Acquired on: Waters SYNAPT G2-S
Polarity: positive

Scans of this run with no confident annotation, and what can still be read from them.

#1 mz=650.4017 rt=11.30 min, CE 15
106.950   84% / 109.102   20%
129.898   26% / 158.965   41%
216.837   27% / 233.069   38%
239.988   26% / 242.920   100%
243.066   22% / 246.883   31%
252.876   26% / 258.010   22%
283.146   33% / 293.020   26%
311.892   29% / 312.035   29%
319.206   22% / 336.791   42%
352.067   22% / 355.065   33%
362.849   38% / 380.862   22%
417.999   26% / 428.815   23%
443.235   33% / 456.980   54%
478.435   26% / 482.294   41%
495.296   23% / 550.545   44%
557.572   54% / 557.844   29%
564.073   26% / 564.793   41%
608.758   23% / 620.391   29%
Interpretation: Fragments with one fitting formula: 109.102 C8H13+. No confident formula. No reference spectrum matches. The spectrum may be mixed.

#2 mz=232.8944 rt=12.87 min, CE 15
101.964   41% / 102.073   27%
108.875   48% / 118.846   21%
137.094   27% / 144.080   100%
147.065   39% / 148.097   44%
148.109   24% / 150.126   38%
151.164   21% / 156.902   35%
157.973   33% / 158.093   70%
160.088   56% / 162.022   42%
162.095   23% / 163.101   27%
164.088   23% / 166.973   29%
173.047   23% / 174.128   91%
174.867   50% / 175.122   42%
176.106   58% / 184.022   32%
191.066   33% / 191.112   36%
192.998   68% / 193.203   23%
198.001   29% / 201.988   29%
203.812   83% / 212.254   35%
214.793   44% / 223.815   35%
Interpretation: No confident formula. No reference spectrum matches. The spectrum may be mixed.

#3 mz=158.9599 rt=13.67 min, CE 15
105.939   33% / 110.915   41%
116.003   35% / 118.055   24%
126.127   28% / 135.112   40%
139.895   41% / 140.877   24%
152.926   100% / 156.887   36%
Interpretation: No confident formula. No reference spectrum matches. The spectrum may be mixed.
